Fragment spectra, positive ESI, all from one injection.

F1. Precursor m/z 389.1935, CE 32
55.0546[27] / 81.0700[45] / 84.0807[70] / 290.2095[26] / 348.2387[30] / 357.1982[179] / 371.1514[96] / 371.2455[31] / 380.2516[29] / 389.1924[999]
Low-mass fragments fit 84.0807 C5H10N+, 81.0700 C6H9+, 55.0546 C4H7+. Often a marker: 84.0807 (lysine or pipecolate immonium); isomers are possible. Formula: undetermined. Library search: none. The spectrum may be mixed. Retention 11.7 min.

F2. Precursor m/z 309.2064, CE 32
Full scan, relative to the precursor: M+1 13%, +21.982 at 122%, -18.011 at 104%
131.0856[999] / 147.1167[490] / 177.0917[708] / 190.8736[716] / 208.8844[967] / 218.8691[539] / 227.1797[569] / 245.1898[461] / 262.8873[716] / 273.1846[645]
Mass differences fit 2 H2O to 273.1846, CH2O2 + H2O to 245.1898. Low-mass fragments fit 147.1167 C11H15+, 131.0856 C10H11+. Formula: undetermined. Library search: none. Retention 11.8 min.

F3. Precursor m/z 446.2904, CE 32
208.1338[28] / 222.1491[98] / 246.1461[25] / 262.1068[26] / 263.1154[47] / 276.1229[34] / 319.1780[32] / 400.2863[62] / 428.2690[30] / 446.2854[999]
Mass differences fit CH2O2 to 400.2863. Candidate ion formulas, none certain: C26H40NO5+ (score 0.93, explains 83%). The first would be C26H39NO5 as [M+H]+. Assuming C26H40NO5+: main product ions: 400.2863 C25H38NO3+, 276.1229 C15H18NO4+, 262.1068 C14H16NO4+, 222.1491 C13H20NO2+, 208.1338 C12H18NO2+. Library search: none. The spectrum may be mixed. Retention 11.8 min.

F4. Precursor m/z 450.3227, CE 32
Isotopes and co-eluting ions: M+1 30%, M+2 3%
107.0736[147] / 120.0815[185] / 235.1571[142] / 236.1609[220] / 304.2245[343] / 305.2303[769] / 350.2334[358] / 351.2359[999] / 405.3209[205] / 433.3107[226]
The ion is C26H44NO5+. This scan alone may not settle the call. Retention 11.8 min.

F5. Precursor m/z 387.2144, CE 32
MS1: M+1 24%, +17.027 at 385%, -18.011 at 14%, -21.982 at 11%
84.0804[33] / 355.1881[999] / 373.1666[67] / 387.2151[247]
The ion is C21H32NaO5+. This scan alone may not settle the call. Confidence 0.90. Retention 11.8 min.
Peak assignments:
355.1881: C20H28NaO4+ (loss of CH4O)
387.2151: precursor

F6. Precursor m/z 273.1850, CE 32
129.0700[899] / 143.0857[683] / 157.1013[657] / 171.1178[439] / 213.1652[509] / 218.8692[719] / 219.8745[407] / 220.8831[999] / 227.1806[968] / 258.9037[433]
Mass differences fit CH2O2 to 227.1806. Low-mass fragments fit 157.1013 C12H13+, 143.0857 C11H11+, 129.0700 C10H9+. Formula: undetermined. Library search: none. The spectrum may be mixed. Retention 11.8 min.

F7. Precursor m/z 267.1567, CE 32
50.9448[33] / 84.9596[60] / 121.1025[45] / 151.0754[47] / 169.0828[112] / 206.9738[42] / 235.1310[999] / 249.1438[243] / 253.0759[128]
Best ion formula, uncertain: C13H24NaO4+. This scan alone may not settle the call. Confidence 0.71. The spectrum may be mixed. Retention 11.8 min.
Peak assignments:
169.0828: C7H14NaO3+ (loss of C6H10O)
235.1310: C12H20NaO3+ (loss of CH4O)

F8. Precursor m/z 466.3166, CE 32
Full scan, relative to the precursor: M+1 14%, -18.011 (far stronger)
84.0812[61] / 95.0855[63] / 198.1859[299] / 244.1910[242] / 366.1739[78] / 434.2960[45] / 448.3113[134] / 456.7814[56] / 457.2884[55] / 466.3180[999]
The ion is C26H44NO6+. This scan alone may not settle the call. Confidence 0.93. Retention 11.8 min.
Peak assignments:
84.0812: C5H10N+
95.0855: C7H11+
198.1859: C12H24NO+
244.1910: C13H26NO3+
466.3180: precursor

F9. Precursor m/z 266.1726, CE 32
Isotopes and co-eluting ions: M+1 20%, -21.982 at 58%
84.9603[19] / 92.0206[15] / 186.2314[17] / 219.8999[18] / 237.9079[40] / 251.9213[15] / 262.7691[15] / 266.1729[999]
The ion is C13H25NNaO3+. Another ion of the same compound would help confirm this. Retention 11.8 min.

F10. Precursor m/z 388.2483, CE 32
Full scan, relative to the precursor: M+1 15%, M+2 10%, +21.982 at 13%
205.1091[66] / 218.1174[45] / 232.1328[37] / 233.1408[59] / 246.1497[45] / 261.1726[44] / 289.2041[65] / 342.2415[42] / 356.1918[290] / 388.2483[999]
Best ion formula, uncertain: C23H34NO4+. Retention 11.8 min.

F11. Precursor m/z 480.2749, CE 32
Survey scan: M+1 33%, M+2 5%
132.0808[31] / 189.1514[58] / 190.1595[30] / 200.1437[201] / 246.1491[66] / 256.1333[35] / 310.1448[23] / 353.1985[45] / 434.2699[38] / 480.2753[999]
Ion C29H38NO5+, likely [M+H]+ of C29H37NO5; structure open. Confidence 0.74. Retention 11.8 min.
Peak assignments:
132.0808: C9H10N+
189.1514: C13H19N+•
190.1595: C13H20N+
200.1437: C14H18N+
246.1491: C15H20NO2+
256.1333: C16H18NO2+
310.1448: C19H20NO3+ (loss of C10H18O2)
353.1985: C22H27NO3+•
434.2699: C28H36NO3+ (loss of CH2O2)
480.2753: precursor

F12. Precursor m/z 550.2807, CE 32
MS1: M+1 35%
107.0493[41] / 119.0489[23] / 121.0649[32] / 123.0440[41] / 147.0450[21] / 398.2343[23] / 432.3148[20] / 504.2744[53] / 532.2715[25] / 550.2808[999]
Best ion formula, uncertain: C32H40NO7+. Confidence 0.51. Retention 11.8 min.
Peak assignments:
107.0493: C7H7O+
119.0489: C8H7O+
121.0649: C8H9O+
123.0440: C7H7O2+
147.0450: C9H7O2+
398.2343: C24H32NO4+ (loss of C8H8O3)
504.2744: C31H38NO5+ (loss of CH2O2)
532.2715: C32H38NO6+ (loss of H2O)
550.2808: precursor

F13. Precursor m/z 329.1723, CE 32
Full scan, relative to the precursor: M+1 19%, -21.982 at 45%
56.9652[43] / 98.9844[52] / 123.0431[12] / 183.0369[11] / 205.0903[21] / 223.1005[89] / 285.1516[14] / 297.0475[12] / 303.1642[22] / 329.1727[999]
Best ion formula, uncertain: C18H26NaO4+. This scan alone may not settle the call. Retention 11.8 min.

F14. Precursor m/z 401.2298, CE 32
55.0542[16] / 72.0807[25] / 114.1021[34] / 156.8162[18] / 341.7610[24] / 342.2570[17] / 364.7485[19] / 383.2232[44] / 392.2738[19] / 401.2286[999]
Best ion formula, uncertain: C22H34NaO5+. This scan alone may not settle the call. The spectrum may be mixed. Retention 11.8 min.

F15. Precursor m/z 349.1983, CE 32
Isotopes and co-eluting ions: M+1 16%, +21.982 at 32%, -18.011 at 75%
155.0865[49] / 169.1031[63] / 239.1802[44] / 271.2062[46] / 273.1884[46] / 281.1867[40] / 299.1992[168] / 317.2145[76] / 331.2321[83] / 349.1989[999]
Formula: undetermined. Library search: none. Retention 11.8 min.

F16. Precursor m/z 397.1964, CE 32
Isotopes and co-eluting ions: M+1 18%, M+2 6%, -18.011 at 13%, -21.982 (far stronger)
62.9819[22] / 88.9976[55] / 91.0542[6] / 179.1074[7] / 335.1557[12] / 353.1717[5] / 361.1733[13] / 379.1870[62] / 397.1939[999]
Mass differences fit H2O to 379.1870. Low-mass fragments fit 91.0542 C7H7+. Formula: undetermined. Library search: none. Retention 11.8 min.

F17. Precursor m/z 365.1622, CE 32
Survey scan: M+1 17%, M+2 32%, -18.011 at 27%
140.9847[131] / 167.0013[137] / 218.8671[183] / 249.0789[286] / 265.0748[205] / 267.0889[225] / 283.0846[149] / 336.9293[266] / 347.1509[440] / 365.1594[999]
Reads as metal adduct ion. Confidence 0.56. Retention 11.8 min.

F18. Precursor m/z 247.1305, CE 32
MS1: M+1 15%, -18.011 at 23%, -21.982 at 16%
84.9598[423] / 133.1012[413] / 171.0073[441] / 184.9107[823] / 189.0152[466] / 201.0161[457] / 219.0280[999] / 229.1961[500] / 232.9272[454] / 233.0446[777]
Low-mass fragments fit 133.1012 C10H13+. Formula: undetermined. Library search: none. Retention 11.8 min.

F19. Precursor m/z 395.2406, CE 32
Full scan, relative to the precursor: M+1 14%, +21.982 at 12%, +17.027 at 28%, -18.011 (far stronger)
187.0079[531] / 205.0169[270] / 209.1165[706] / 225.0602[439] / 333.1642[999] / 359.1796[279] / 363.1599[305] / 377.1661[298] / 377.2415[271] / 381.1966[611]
Best ion formula, uncertain: C20H36NaO6+. This scan alone may not settle the call. Retention 11.8 min.

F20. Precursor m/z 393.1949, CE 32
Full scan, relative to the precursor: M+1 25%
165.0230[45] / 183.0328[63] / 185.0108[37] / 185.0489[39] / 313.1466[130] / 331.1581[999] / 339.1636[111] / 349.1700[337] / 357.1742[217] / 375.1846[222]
Mass differences fit H2O to 375.1846, 2 H2O to 357.1742, 3 H2O to 339.1636. Formula: undetermined. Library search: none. Retention 11.8 min.

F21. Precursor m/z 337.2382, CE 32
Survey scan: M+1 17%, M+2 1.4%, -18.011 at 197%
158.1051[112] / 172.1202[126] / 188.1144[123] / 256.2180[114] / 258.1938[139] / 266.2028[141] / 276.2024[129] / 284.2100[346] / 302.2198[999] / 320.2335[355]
The ion is C20H33O4+. This scan alone may not settle the call. Much of the strong signal is not assigned to this ion. Retention 11.8 min.

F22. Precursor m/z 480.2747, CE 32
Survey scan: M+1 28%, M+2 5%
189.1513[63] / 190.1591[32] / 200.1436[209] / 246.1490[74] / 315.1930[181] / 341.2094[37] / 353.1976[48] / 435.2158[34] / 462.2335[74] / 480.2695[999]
Formula: undetermined. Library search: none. Retention 11.8 min.

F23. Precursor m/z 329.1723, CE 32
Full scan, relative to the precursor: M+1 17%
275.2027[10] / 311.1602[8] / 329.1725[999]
The ion is C18H26NaO4+. Another ion of the same compound would help confirm this. Retention 11.8 min.

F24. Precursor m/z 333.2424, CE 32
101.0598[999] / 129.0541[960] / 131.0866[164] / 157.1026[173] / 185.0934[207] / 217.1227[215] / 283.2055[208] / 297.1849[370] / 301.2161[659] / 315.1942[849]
Best ion formula, uncertain: C21H33O3+. Confidence 0.88. The spectrum may be mixed. Retention 11.8 min.
Peak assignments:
101.0598: C5H9O2+
129.0541: C6H9O3+
131.0866: C10H11+
217.1227: C14H17O2+ (loss of C7H16O)
283.2055: C20H27O+ (loss of CH6O2)
301.2161: C20H29O2+ (loss of CH4O)

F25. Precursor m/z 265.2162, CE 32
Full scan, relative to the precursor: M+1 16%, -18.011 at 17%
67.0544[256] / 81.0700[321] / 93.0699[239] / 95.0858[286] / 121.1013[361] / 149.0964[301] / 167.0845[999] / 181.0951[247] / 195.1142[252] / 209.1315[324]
The ion is C17H29O2+. Confidence 0.99. Retention 11.8 min.
Peak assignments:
67.0544: C5H7+ (loss of C12H22O2)
81.0700: C6H9+ (loss of C11H20O2)
93.0699: C7H9+ (loss of C10H20O2)
95.0858: C7H11+ (loss of C10H18O2)
121.1013: C9H13+ (loss of C8H16O2)
149.0964: C10H13O+ (loss of C7H16O)

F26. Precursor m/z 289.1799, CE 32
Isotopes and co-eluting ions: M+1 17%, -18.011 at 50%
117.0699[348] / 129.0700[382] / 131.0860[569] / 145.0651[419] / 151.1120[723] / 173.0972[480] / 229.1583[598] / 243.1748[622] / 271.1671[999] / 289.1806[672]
The ion is C18H25O3+. Confidence 0.99. Retention 11.8 min.
Peak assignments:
117.0699: C9H9+ (loss of C9H16O3)
129.0700: C10H9+ (loss of C8H16O3)
131.0860: C10H11+ (loss of C8H14O3)
145.0651: C10H9O+ (loss of C8H16O2)
151.1120: C10H15O+ (loss of C8H10O2)
173.0972: C12H13O+ (loss of C6H12O2)
229.1583: C16H21O+ (loss of C2H4O2)
243.1748: C17H23O+ (loss of CH2O2)
289.1806: precursor

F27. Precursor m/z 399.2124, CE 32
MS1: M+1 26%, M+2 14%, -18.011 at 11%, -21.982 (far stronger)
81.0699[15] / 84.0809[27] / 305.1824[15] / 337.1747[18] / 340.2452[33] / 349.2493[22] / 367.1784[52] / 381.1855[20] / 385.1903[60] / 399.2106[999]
Low-mass fragments fit 84.0809 C5H10N+, 81.0699 C6H9+. Often a marker: 84.0809 (lysine or pipecolate immonium); isomers are possible. Formula: undetermined. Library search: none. Retention 11.9 min.

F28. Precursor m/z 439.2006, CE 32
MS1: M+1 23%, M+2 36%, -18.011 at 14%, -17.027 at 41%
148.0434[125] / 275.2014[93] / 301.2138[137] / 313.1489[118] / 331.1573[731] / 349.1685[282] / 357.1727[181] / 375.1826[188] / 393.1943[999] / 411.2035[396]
Mass differences fit CH2O2 to 393.1943. Candidate ion formulas, none certain: C22H32ClN2O5+ (score 0.25, explains 73%). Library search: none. Retention 11.9 min.

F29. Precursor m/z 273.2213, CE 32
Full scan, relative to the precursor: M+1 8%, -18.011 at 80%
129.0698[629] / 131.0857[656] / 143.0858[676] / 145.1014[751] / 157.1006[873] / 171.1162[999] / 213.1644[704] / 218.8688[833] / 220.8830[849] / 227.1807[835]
Mass differences fit C2H6O to 227.1807. Low-mass fragments fit 145.1014 C11H13+, 143.0858 C11H11+, 131.0857 C10H11+, 129.0698 C10H9+. Formula: undetermined. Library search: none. Retention 11.9 min.

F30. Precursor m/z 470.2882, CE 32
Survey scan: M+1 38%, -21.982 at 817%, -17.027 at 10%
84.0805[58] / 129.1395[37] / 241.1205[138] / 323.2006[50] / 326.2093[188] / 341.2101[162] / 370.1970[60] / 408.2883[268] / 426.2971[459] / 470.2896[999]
Best ion formula, uncertain: C26H41NNaO5+. Confidence 0.57. Retention 11.9 min.
Peak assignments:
84.0805: C5H10N+
241.1205: C14H18NaO2+
326.2093: C19H29NNaO2+ (loss of C7H12O3)
341.2101: C20H30NaO3+ (loss of C6H11NO2)
408.2883: C25H39NNaO2+ (loss of CH2O3)
426.2971: C25H41NNaO3+ (loss of CO2)
470.2896: precursor

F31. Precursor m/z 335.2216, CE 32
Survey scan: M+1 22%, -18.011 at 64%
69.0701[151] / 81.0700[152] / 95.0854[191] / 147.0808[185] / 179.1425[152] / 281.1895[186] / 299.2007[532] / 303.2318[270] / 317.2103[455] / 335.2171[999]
Mass differences fit H2O to 317.2103, 2 H2O to 299.2007, 3 H2O to 281.1895. Low-mass fragments fit 95.0854 C7H11+, 81.0700 C6H9+, 69.0701 C5H9+. Formula: undetermined. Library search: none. Retention 11.9 min.

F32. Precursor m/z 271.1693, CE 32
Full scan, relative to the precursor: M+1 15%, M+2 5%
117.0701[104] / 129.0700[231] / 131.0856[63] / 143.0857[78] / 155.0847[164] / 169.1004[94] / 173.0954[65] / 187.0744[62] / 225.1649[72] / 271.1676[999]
Mass differences fit CH2O2 to 225.1649. Low-mass fragments fit 143.0857 C11H11+, 131.0856 C10H11+, 129.0700 C10H9+, 117.0701 C9H9+. Formula: undetermined. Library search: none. Retention 11.9 min.

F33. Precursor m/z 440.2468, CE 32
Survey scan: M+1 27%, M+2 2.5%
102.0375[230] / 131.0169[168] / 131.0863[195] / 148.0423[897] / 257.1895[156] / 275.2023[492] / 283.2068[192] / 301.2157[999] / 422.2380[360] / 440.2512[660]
Formula: undetermined. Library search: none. Retention 11.9 min.

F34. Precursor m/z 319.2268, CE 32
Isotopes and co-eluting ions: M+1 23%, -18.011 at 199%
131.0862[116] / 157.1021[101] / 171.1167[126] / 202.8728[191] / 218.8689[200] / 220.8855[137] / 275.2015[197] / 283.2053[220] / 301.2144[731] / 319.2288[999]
The ion is C20H31O3+. Confidence 1.00. Retention 11.9 min.
Peak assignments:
131.0862: C10H11+ (loss of C10H20O3)
157.1021: C12H13+ (loss of C8H18O3)
171.1167: C13H15+ (loss of C7H16O3)
275.2015: C18H27O2+ (loss of C2H4O)
283.2053: C20H27O+ (loss of 2 H2O)
319.2288: precursor
Possible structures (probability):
PGB1, CCCCCC(O)C=CC1=C(CCCCCCC(=O)O)C(=O)CC1 as [M+H-H2O]+, p=45%
alprostadil, CCCCCC(O)C=CC1C(O)CC(=O)C1CCCCCCC(=O)O as [M+H-2H2O]+, p=12%
CCCCCC(O)C=CC1=C(CCCCCCC(=O)O)CCC1=O as [M+H-H2O]+, p=10%
CCCCCC1C(=O)C=CC1C=CC(O)CCCCCCC(=O)O as [M+H-H2O]+, p=4%
CCCCCC1=C(C=CC(O)CCCCCCC(=O)O)C(=O)CC1 as [M+H-H2O]+, p=3%
not listed, p=26%

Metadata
Sample origin: Homo sapiens
Instrument: Thermo Q Exactive HF-X Orbitrap
Study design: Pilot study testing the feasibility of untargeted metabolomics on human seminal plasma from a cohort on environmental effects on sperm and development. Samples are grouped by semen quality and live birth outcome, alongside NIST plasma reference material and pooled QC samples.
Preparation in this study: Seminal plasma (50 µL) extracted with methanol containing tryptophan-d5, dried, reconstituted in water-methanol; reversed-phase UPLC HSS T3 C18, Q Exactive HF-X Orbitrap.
Clinical group: low semen quality
Birth outcome: Live birth
Material: seminal plasma
Sample metadata: seminal quality: LSQ
Study: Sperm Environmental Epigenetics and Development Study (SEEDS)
